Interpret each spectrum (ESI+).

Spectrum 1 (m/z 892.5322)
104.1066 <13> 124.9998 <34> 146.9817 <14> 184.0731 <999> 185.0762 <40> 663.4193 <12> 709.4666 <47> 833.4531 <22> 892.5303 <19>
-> Best ion formula, uncertain: C46H80NNaO12P+. This ion alone may not settle the call. RT 4.0 min. Collision energy 30.
Peak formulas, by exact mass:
  m/z 709.4666 C43H65O8+ (C3H15NNaO4P lost)
  m/z 892.5303 C46H80NNaO12P+ precursor

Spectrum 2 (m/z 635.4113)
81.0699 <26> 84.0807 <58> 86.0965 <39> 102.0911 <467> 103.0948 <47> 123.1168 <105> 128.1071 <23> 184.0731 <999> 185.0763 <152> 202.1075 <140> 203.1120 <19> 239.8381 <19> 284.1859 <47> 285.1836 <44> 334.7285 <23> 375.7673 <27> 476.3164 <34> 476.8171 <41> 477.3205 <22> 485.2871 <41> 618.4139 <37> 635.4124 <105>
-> Low-mass fragments fit 123.1168 C9H15+, 102.0911 C5H12NO+, 84.0807 C5H10N+. Formula: undetermined. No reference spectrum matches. The spectrum may be mixed. RT 3.9 min. Collision energy 30.

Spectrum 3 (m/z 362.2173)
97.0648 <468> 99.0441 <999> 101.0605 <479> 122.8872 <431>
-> Best ion formula, uncertain: C17H32NO7+. RT 4.0 min. Collision energy 30.
Ranked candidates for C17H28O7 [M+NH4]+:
  [6-oxo-6-(2-prop-2-enoyloxyethoxy)hexyl] 6-hydroxyhexanoate, C=CC(=O)OCCOC(=O)CCCCCOC(=O)CCCCCO, p=0.30
  none of these, p=0.70
Peak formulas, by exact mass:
  m/z 97.0648 C6H9O+
  m/z 99.0441 C5H7O2+
  m/z 101.0605 C5H9O2+

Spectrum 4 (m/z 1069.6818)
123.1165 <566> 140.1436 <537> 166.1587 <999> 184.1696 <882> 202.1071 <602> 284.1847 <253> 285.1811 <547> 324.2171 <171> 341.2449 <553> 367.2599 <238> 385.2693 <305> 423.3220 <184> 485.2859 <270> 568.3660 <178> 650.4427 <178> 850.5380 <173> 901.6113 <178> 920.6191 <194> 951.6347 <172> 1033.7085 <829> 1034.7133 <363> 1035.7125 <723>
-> Low-mass fragments fit 166.1587 C11H20N+, 140.1436 C9H18N+, 123.1165 C9H15+. Formula: undetermined. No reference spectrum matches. RT 4.0 min. Collision energy 30.

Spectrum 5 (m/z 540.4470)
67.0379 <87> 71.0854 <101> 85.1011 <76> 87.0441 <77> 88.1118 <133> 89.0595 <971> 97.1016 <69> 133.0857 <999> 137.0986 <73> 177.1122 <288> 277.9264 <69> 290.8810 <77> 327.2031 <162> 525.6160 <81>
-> Tentatively CCCCCCCCCCCCCCOCCOCCOCCOCCOCCOCCOCCO or a related isomer (C28H58O8, [M+NH4]+). RT 4.0 min. Collision energy 30.
Ranked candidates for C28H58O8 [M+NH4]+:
  CCCCCCCCCCCCCCOCCOCCOCCOCCOCCOCCOCCO, p=0.58
  none of these, p=0.42
Peak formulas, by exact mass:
  m/z 71.0854 C5H11+
  m/z 85.1011 C6H13+
  m/z 87.0441 C4H7O2+
  m/z 97.1016 C7H13+

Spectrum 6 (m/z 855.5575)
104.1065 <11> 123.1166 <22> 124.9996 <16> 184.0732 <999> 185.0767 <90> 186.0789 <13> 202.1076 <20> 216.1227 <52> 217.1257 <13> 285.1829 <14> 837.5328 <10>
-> Best ion formula, uncertain: C46H81NO11P+. What was isolated is the M+1 isotope of that ion. RT 4.0 min. Collision energy 30.

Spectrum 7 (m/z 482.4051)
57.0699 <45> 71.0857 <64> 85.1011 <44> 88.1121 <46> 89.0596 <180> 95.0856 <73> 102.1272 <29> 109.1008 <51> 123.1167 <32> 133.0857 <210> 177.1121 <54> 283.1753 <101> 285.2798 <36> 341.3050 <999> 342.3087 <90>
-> Likely formula C25H52O7 ([M+NH4]+, ion C25H56NO7+). Much of the strong signal is not assigned to this ion. The spectrum may be mixed. RT 4.0 min. Collision energy 30.

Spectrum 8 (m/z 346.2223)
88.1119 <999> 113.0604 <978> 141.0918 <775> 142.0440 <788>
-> Best ion formula, uncertain: C17H32NO6+. A better scan would help confirm this. RT 4.0 min. Collision energy 30.
Peak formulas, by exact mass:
  m/z 88.1119 C5H14N+
  m/z 113.0604 C6H9O2+

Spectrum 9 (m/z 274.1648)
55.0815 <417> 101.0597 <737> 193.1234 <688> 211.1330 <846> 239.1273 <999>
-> Best ion formula, uncertain: C13H24NO5+. The spectrum may be mixed. RT 4.0 min. Collision energy 30.
Peak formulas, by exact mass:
  m/z 101.0597 C5H9O2+ (C8H15NO3 lost)
  m/z 211.1330 C12H19O3+ (CH5NO2 lost)
  m/z 239.1273 C13H19O4+ (H2O + NH3 lost)

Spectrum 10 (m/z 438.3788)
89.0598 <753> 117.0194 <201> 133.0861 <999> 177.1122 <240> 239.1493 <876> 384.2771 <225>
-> Likely formula C23H48O6 ([M+NH4]+, ion C23H52NO6+). RT 4.0 min. Collision energy 30.
Ranked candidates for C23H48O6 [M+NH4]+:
  2-[2-[2-[2-(2-tridecoxyethoxy)ethoxy]ethoxy]ethoxy]ethanol, CCCCCCCCCCCCCOCCOCCOCCOCCOCCO, p=0.13
  CCCCCCCCCCCC(C)OCCOCCOCCOCCOCCO (in silico), p=0.08
  CCCCCCCC(CCCCC)OCCOCCOCCOCCOCCO, p=0.03
  none of these, p=0.76
Peak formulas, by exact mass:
  m/z 239.1493 C10H23O6+ (C13H29N lost)

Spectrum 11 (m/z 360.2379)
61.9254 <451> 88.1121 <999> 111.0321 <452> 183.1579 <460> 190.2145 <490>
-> Best ion formula, uncertain: C18H34NO6+. A better scan would help confirm this. The spectrum may be mixed. RT 4.0 min. Collision energy 30.
Peak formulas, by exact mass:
  m/z 88.1121 C5H14N+
  m/z 111.0321 C5H5NO2+•

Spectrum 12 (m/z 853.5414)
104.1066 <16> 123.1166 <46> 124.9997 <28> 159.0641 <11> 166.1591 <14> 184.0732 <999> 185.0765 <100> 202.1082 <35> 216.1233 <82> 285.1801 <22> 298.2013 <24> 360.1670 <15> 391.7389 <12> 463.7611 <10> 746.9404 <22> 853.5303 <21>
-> Best ion formula, uncertain: C46H79NO11P+. What was isolated is the M+1 isotope of that ion. The spectrum may be mixed. RT 4.0 min. Collision energy 30.

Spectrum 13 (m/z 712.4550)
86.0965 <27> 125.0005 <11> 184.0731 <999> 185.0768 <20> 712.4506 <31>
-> Best ion formula, uncertain: C38H67NO9P+. RT 4.0 min. Collision energy 30.
Peak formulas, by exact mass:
  m/z 184.0731 C5H15NO4P+
  m/z 712.4506 C38H67NO9P+ precursor

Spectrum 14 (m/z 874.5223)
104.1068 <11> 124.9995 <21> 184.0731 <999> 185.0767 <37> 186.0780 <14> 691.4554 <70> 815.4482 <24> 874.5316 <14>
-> Best ion formula, uncertain: C48H77NO11P+. RT 4.0 min. Collision energy 30.
Peak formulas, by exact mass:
  m/z 184.0731 C5H15NO4P+
  m/z 691.4554 C43H63O7+ (C5H14NO4P lost)
  m/z 874.5316 C48H77NO11P+ precursor

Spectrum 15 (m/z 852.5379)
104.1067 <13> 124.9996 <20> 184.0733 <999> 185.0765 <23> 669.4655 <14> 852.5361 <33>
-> Best ion formula, uncertain: C46H79NO11P+. RT 4.0 min. Collision energy 30.
Peak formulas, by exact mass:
  m/z 184.0733 C5H15NO4P+
  m/z 852.5361 C46H79NO11P+ precursor

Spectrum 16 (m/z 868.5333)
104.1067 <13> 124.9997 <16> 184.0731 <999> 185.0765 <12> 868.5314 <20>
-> Best ion formula, uncertain: C46H79NO12P+. RT 3.9 min. Collision energy 30.
Peak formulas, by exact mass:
  m/z 184.0731 C5H15NO4P+
  m/z 868.5314 C46H79NO12P+ precursor

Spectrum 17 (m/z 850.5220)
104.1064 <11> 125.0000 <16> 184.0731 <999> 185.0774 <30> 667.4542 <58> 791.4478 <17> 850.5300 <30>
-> Best ion formula, uncertain: C46H77NO11P+. RT 4.0 min. Collision energy 30.
Peak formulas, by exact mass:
  m/z 184.0731 C5H15NO4P+
  m/z 850.5300 C46H77NO11P+ precursor

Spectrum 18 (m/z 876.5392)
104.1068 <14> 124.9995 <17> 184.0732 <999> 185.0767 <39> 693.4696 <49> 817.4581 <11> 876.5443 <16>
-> Formula: undetermined. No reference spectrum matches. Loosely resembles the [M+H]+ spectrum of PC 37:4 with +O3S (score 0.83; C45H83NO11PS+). RT 4.0 min. Collision energy 30.

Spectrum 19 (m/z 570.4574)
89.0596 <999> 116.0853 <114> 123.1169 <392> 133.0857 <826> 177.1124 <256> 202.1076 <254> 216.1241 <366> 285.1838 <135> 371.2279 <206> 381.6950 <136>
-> Ion formula C29H64NO9+; adduct and structure open. A better scan would help confirm this. The spectrum may be mixed. RT 4.0 min. Collision energy 30.
Peak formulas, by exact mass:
  m/z 89.0596 C4H9O2+
  m/z 123.1169 C9H15+
  m/z 133.0857 C6H13O3+
  m/z 177.1124 C8H17O4+
  m/z 202.1076 C9H16NO4+
  m/z 285.1838 C19H25O2+
  m/z 371.2279 C16H35O9+ (C13H29N lost)

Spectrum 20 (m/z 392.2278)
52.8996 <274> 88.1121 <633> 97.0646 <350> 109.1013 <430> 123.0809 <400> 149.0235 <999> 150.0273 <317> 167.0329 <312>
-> Best ion formula, uncertain: C18H34NO8+. A better scan would help confirm this. RT 4.0 min. Collision energy 30.
Peak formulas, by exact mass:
  m/z 88.1121 C5H14N+
  m/z 97.0646 C6H9O+
  m/z 109.1013 C8H13+
  m/z 123.0809 C8H11O+
  m/z 149.0235 C8H5O3+
  m/z 167.0329 C8H7O4+

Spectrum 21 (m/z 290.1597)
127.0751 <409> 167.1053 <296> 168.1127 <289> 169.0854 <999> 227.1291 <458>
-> Likely formula C13H20O6 ([M+NH4]+, ion C13H24NO6+). A better scan would help confirm this. RT 4.0 min. Collision energy 30.
Peak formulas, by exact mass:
  m/z 127.0751 C7H11O2+ (C6H13NO4 lost)
  m/z 169.0854 C9H13O3+ (C4H11NO3 lost)

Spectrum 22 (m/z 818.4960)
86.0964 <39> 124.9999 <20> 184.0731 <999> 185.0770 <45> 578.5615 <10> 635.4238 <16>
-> Best ion formula, uncertain: C43H74NNaO10P+. This ion alone may not settle the call. The spectrum may be mixed. RT 4.0 min. Collision energy 30.

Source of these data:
Acquired on: Thermo Orbitrap ID-X Tribrid
Method: positive mode lipidomics, C18
Run type: pooled QC
Run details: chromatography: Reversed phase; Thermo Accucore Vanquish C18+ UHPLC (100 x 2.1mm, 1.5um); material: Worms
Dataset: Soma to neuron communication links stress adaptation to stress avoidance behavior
